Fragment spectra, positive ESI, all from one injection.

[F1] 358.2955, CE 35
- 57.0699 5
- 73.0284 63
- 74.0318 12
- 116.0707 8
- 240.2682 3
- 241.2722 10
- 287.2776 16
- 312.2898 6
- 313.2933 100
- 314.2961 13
By mass alone: 116.0707 C5H10NO2+, 73.0284 C3H5O2+, 57.0699 C4H9+. Formula: undetermined. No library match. Observed at 8.2 min.

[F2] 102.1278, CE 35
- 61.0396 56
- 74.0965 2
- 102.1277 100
Composition C6H16N+; not identified further. Observed at 8.2 min.

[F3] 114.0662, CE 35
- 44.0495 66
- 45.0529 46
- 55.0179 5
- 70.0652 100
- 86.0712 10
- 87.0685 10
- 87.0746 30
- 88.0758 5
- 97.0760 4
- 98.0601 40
Ion C4H8N3O+, likely [M+H]+ of C4H7N3O; structure open. Observed at 8.2 min.

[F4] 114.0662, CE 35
- 44.0495 13 C2H6N+ (C2H2N2O lost)
- 70.0651 1
- 86.0713 5 C3H8N3+ (CO lost)
- 114.0662 100 precursor
Ion C4H8N3O+, likely [M+H]+ of C4H7N3O; structure open. Estimated probability 0.85. Observed at 8.2 min.
Structure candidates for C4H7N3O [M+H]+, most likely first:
30% Creatinine, CN1CC(=O)NC1=N
70% none of these

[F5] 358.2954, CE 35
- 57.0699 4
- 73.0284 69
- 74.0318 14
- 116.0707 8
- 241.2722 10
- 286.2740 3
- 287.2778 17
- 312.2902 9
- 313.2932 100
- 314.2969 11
Tentative composition C20H40NO4+. The call may need more than this one scan. Some main peaks are unassigned, so the spectrum may be mixed. Observed at 8.2 min.

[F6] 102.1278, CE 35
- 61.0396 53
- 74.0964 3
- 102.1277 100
Composition C6H16N+; not identified further. Observed at 8.2 min.

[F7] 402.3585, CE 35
- 73.0284 26 C3H5O2+
- 116.0706 6 C5H10NO2+
- 240.2688 15 C16H34N+
- 312.2899 100 C19H38NO2+ (C4H10O2 lost)
- 313.2933 24
- 330.3004 16 C19H40NO3+ (C4H8O lost)
- 356.3167 58 C21H42NO3+ (C2H6O lost)
- 356.3527 24 C22H46NO2+ (CH2O2 lost)
- 357.3201 13
- 402.3575 13 precursor
Tentative composition C23H48NO4+. Estimated probability 0.89. The spectrum may be mixed. Observed at 8.2 min.

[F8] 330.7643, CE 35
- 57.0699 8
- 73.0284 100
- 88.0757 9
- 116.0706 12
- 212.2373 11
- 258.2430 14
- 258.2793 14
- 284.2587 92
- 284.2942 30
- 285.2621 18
By mass alone: 116.0706 C5H10NO2+, 88.0757 C4H10NO+, 73.0284 C3H5O2+, 57.0699 C4H9+. Formula: undetermined. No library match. Observed at 8.2 min.

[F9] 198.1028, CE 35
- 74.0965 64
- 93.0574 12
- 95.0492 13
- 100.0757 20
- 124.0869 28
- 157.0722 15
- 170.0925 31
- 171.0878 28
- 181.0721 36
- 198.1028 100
Ion C12H12N3+, likely [M+H]+ of C12H11N3; structure open. Observed at 8.2 min.

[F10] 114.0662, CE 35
- 44.0495 12 C2H6N+ (C2H2N2O lost)
- 70.0651 1
- 86.0713 7 C3H8N3+ (CO lost)
- 114.0662 100 precursor
Ion C4H8N3O+, likely [M+H]+ of C4H7N3O; structure open. Estimated probability 0.78. Observed at 8.2 min.
Structure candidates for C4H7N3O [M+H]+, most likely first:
36% Creatinine, CN1CC(=O)NC1=N
64% none of these

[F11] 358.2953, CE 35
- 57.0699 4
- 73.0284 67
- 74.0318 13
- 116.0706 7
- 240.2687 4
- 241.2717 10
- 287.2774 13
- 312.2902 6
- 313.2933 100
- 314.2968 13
By mass alone: 116.0706 C5H10NO2+, 73.0284 C3H5O2+. Formula: undetermined. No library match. Observed at 8.2 min.

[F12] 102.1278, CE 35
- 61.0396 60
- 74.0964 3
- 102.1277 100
Composition C6H16N+; not identified further. Observed at 8.2 min.

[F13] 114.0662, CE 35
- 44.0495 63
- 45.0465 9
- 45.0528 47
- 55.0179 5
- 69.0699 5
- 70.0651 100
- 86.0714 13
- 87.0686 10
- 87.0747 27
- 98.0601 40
Ion C4H8N3O+, likely [M+H]+ of C4H7N3O; structure open. Observed at 8.2 min.

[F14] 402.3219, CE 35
- 73.0284 19 C3H5O2+
- 116.0709 5 C5H10NO2+
- 240.2688 9 C16H34N+
- 312.2900 79 C19H38NO2+ (C3H6O3 lost)
- 313.2934 18
- 330.3006 10 C19H40NO3+ (C3H4O2 lost)
- 356.3166 40 C21H42NO3+ (CH2O2 lost)
- 356.3523 11
- 357.3189 8
- 402.3222 100 precursor
Tentative composition C22H44NO5+. Estimated probability 0.68. Observed at 8.3 min.

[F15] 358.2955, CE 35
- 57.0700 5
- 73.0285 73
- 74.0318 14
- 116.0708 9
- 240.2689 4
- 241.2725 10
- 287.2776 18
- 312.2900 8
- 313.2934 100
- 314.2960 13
By mass alone: 116.0708 C5H10NO2+, 73.0285 C3H5O2+. Formula: undetermined. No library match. Observed at 8.3 min.

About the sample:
Acquired on: Thermo Orbitrap Exploris 480
Run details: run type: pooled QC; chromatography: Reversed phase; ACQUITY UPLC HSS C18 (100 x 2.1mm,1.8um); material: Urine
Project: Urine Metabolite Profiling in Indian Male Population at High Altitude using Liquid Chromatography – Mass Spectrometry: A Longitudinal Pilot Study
